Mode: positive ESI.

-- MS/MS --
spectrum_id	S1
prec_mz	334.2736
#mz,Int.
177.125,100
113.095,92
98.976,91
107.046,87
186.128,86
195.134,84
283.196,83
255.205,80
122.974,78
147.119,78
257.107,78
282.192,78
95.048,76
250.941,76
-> Best ion formula, uncertain: C21H36NO2+. Some main peaks are unassigned, so the spectrum may be mixed. Eluted at 7.6 min.

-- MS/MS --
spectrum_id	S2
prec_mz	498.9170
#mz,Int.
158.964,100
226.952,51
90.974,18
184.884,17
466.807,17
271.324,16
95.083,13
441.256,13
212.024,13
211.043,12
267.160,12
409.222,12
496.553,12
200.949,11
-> Likely inorganic or metal-containing ion. This scan alone may not settle the call. Estimated probability 0.67. Eluted at 9.6 min.

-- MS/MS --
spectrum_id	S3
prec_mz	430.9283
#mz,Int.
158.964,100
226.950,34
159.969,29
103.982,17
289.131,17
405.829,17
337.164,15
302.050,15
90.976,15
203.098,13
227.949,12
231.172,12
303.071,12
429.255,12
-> Likely inorganic or metal-containing ion. This scan alone may not settle the call. Estimated probability 0.70. Eluted at 9.9 min.

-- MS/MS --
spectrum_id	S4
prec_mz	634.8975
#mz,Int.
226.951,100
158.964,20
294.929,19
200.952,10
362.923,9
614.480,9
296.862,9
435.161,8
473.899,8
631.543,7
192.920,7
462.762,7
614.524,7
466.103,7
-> Likely inorganic or metal-containing ion. This scan alone may not settle the call. Estimated probability 0.78. Eluted at 9.9 min.

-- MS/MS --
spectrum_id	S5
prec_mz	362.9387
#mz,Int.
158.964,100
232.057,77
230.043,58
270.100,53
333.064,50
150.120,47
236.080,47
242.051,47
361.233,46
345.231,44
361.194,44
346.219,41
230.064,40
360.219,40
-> Likely inorganic or metal-containing ion. This scan alone may not settle the call. Estimated probability 0.75. Eluted at 10.4 min.

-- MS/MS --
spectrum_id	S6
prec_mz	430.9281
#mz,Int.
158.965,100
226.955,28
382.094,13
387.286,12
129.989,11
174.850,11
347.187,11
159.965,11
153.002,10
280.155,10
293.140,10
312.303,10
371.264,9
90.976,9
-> Likely inorganic or metal-containing ion. This scan alone may not settle the call. Estimated probability 0.64. Eluted at 10.4 min.

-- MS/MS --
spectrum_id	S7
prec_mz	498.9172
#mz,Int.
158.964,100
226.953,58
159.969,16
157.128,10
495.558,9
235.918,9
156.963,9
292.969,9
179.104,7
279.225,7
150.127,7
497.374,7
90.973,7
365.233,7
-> Likely inorganic or metal-containing ion. This scan alone may not settle the call. Estimated probability 0.69. Eluted at 10.6 min.

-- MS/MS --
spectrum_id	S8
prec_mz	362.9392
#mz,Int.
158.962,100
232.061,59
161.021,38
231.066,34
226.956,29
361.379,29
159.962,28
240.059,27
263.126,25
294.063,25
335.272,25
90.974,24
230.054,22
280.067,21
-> Likely inorganic or metal-containing ion. This scan alone may not settle the call. Estimated probability 0.72. Eluted at 10.9 min.

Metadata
Source: Acropora yongei
MS platform: maXis
Sample metadata: material: coral tissue extract; extract: 70% methanol; method: C18 UPLC, positive ESI, maXis Q-TOF
Study: Coral response to environmental and endogenous stimuli
Repository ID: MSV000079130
